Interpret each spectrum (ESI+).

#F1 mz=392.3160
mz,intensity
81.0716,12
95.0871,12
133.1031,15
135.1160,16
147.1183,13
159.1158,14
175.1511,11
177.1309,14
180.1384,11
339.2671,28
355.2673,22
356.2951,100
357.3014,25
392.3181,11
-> Assigned ions: 356.2951 C24H38NO+, 180.1384 C11H18NO+, 147.1183 C11H15+. The ion is C24H42NO3+. tR 6.3 min.

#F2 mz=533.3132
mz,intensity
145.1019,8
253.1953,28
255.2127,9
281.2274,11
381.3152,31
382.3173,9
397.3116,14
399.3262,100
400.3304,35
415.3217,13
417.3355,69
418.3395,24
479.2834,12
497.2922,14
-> The ion is C27H49O8S+. tR 6.3 min.

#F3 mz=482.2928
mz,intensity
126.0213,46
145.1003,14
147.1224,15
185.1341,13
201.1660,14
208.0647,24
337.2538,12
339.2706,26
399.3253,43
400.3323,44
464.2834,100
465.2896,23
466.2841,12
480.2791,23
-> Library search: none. Formula: undetermined. Neutral losses: H2O to 464.2834. tR 6.3 min.

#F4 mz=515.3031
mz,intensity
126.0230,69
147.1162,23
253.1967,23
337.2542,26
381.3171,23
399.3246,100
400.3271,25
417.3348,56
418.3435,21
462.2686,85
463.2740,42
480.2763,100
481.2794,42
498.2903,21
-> Fragments: 463.2740 C23H43O7S+, 337.2542 C24H33O+, 253.1967 C19H25+. The ion is C27H47O7S+. tR 6.3 min.

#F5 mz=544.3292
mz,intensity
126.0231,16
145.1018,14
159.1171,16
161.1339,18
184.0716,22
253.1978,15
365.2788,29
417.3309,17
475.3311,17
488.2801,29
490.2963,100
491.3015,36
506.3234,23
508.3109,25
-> Fragments: 508.3109 C28H46NO5S+, 161.1339 C12H17+. Ion C28H50NO7S+, likely [M+H]+ of C28H49NO7S; structure open. Class: Steroids and steroid derivatives. tR 6.3 min.
Structure candidates for C28H49NO7S [M+H]+, most likely first: CCC1C(O)C2C3CCC(C(C)CCC(=O)NCCS(=O)(=O)O)C3(C)CC(O)C2C2(C)CCC(O)CC12, p=0.32 | CC(CC(C)C1CCC2C3C(O)C(C)C4CC(O)CCC4(C)C3CC(O)C12C)C(=O)NCCS(=O)(=O)O, p=0.08 | CC12CCC(O)CC1CC(O)C1C2CC(O)C2(C)C1CCC2(C)C(C)(C)CCC(=O)NCCS(=O)(=O)O, p=0.08 | CC(CCC(=O)NCCCS(=O)(=O)O)C1CCCC2C3C(O)CC4CC(O)CCC4(C)C3CC(O)C12C, p=0.04 | CC(O)C1C(O)C2C3CCC(C(C)CCC(=O)NCCS(=O)(=O)O)C3(C)CCC2C2(C)CCC(O)CC12 (in silico), p=0.03 | something else, p=0.45

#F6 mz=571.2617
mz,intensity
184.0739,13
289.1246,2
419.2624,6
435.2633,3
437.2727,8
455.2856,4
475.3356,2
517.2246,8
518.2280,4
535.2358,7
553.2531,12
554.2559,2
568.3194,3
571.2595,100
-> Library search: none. Formula: undetermined. Neutral losses: H2O to 553.2531. tR 6.4 min.

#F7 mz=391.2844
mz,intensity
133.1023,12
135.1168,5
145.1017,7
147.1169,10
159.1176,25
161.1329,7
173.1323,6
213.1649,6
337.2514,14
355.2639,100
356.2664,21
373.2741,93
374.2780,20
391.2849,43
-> Assigned ions: 373.2741 C24H37O3+, 355.2639 C24H35O2+, 159.1176 C12H15+, 133.1023 C10H13+. Tentatively cholic acid, CC(CCC(=O)O)C1CCC2C3C(O)CC4CC(O)CCC4(C)C3CC(O)C12C or a related isomer (C24H40O5, [M+H-H2O]+). Class: Steroids and steroid derivatives. tR 6.4 min.
Structure candidates, most likely first: 3beta-Hydroxy-11-oxo-5beta-cholan-24-oic Acid, CC(CCC(=O)O)C1CCC2C3CCC4CC(O)CCC4(C)C3C(=O)CC12C as [M+H]+, p=0.06 | cholic acid, CC(CCC(=O)O)C1CCC2C3C(O)CC4CC(O)CCC4(C)C3CC(O)C12C as [M+H-H2O]+, p=0.04 | 3a,7k-chenodeoxy-cholic-acid, CC(CCC(=O)O)C1CCC2C3C(=O)CC4CC(O)CCC4(C)C3CCC12C as [M+H]+, p=0.04 | something else, p=0.86

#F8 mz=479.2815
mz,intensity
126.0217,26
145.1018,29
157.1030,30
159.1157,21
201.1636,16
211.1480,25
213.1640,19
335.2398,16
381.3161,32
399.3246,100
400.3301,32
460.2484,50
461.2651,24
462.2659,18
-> Assigned ions: 381.3161 C27H41O+, 335.2398 C24H31O+, 213.1640 C16H21+, 157.1030 C12H13+, 145.1018 C11H13+. Tentative composition C27H43O5S+. tR 6.4 min.

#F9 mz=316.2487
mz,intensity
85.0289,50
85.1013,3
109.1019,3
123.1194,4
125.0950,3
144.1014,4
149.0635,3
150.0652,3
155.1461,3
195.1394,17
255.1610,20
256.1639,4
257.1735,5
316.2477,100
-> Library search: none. Candidate ion formulas, none certain: C17H34NO4+ 0.11. Low-mass fragments fit 109.1019 C8H13+, 85.1013 C6H13+, 85.0289 C4H5O2+. tR 6.4 min.

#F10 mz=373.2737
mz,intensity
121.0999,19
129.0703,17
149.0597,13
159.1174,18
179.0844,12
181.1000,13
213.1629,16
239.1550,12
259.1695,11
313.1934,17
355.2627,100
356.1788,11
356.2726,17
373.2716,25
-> Assigned ions: 259.1695 C17H23O2+, 159.1174 C12H15+, 149.0597 C9H9O2+, 129.0703 C10H9+. Tentative composition C24H37O3+. tR 6.4 min.

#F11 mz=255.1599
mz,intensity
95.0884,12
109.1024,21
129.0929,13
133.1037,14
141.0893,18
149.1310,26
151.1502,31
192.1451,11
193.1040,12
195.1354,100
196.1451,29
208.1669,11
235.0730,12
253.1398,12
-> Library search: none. Formula: undetermined. Neutral losses: C6H10O4 to 109.1024. Low-mass fragments fit 109.1024 C8H13+. tR 6.4 min.

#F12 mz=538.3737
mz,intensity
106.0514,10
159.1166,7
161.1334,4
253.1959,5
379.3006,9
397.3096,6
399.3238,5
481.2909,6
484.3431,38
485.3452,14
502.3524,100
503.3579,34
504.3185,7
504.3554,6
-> Ion C30H52NO7+, likely [M+H]+ of C30H51NO7; structure open. tR 6.4 min.

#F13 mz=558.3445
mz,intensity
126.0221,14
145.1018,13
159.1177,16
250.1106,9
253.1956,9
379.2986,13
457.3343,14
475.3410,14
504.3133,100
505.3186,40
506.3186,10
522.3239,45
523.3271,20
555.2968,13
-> Fragments: 457.3343 C29H45O4+, 159.1177 C12H15+. Tentatively CC(CCCC(C)C1CCC2C3C(O)CC4CC(O)CCC4(C)C3CC(O)C12C)C(=O)NCCS(=O)(=O)O or a related isomer (C29H51NO7S, [M+H]+). Class: Steroids and steroid derivatives. tR 6.5 min.
Structure candidates for C29H51NO7S [M+H]+, most likely first: CC(CCCC(C)C1CCC2C3C(O)CC4CC(O)CCC4(C)C3CC(O)C12C)C(=O)NCCS(=O)(=O)O, p=0.30 | CC(CCCC(C)C1CCC2C3C(O)CC4CC(O)CC(O)C4(C)C3CCC12C)C(=O)NCCS(=O)(=O)O, p=0.07 | something else, p=0.63

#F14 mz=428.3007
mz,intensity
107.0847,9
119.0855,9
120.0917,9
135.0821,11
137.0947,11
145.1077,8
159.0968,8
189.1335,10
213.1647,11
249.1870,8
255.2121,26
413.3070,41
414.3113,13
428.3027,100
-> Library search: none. Formula: undetermined. Low-mass fragments fit 135.0821 C9H11O+, 119.0855 C9H11+. tR 6.5 min.

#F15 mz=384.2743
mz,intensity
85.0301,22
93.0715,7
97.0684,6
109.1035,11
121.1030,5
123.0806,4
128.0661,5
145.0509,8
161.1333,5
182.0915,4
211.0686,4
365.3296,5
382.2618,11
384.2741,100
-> Fragment formulas: 161.1333 C12H17+, 145.0509 C6H9O4+. Tentative composition C21H38NO5+. tR 6.5 min.

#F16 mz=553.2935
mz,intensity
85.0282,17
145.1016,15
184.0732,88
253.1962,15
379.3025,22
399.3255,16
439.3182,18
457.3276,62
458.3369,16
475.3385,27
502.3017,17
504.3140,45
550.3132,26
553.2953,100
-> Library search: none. Formula: undetermined. Low-mass fragments fit 145.1016 C11H13+, 85.0282 C4H5O2+. tR 6.5 min.

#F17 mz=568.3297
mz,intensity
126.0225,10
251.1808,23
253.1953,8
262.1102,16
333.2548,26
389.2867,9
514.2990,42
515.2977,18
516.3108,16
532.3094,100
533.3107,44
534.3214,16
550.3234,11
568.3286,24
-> Peaks explained: 532.3094 C30H46NO5S+, 262.1102 C14H16NO4+, 251.1808 C19H23+. Tentative composition C30H50NO7S+. tR 6.5 min.

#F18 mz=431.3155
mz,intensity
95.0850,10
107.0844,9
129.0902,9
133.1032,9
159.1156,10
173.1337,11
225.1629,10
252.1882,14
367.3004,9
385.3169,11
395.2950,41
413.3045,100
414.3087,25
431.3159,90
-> Main product ions: 395.2950 C27H39O2+, 173.1337 C13H17+. The ion is C27H43O4+. tR 6.5 min.

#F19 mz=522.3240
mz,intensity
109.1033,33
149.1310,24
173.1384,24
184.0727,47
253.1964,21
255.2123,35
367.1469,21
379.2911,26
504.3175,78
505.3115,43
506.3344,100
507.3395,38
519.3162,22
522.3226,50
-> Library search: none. Formula: undetermined. Neutral losses: H2O to 504.3175. tR 6.5 min.

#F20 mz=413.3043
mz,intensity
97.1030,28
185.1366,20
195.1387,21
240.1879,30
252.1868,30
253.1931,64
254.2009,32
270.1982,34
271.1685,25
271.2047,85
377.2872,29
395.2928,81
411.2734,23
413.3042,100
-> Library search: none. Formula: undetermined. tR 6.5 min.

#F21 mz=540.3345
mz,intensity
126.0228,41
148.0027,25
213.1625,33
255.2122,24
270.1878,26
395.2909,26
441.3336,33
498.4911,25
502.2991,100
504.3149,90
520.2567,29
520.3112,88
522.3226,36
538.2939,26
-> Tentative composition C29H50NO6S+. tR 6.6 min.

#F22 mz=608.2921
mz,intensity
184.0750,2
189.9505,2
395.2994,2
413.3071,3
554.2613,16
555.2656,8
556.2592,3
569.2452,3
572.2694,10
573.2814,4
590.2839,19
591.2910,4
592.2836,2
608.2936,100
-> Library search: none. Formula: undetermined. Neutral losses: H2O to 590.2839, 3 H2O to 554.2613. tR 6.6 min.

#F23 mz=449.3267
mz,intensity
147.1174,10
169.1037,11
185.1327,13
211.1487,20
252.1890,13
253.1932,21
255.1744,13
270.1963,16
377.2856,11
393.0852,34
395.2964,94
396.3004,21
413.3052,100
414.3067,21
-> Tentative composition C27H45O5+. This ion alone may not settle the call. tR 6.6 min.

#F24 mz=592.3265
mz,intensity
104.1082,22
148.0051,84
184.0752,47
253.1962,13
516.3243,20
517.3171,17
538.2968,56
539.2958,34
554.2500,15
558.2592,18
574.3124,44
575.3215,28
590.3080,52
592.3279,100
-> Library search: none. Formula: undetermined. Neutral losses: 3 H2O to 538.2968. Low-mass fragments fit 104.1082 C5H14NO+. Commonly read as 104.1082 (choline), though other structures fit. tR 6.6 min.

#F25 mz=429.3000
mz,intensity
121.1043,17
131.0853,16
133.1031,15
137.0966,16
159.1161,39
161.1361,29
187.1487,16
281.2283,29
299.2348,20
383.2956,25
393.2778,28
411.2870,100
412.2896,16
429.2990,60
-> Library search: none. Formula: undetermined. Neutral losses: CH2O2 to 383.2956. tR 6.6 min.

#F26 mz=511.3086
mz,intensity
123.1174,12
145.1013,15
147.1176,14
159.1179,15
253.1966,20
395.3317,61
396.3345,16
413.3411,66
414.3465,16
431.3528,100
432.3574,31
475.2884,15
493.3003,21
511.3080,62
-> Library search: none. Formula: undetermined. Neutral losses: H2O to 493.3003, 2 H2O to 475.2884, SO3 to 431.3528. Low-mass fragments fit 159.1179 C12H15+, 147.1176 C11H15+, 145.1013 C11H13+, 123.1174 C9H15+. tR 6.6 min.

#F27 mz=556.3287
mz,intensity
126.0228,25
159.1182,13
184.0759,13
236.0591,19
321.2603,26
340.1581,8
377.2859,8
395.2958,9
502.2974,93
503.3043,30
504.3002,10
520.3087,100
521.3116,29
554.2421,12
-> Tentative composition C29H50NO7S+. This scan alone may not settle the call. tR 6.6 min.

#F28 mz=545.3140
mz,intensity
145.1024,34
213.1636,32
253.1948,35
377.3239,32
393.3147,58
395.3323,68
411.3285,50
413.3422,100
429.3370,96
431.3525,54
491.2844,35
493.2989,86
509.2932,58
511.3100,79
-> The ion is C28H49O8S+. This scan alone may not settle the call. tR 6.6 min.

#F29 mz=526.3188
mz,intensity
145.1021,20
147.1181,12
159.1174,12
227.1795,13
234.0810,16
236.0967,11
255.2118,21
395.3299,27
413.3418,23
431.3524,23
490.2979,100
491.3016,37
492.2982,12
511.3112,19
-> Tentative composition C28H48NO6S+. This scan alone may not settle the call. tR 6.6 min.

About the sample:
Sample origin: Mus musculus
Mass spectrometer: maXis 4G
Preparation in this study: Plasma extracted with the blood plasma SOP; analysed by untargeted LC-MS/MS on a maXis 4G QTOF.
Sample: group: germ-free mouse
Project: Nobel twin study blood plasma
Tags: blood, serum, twins, NAFLD, Cirrhosis
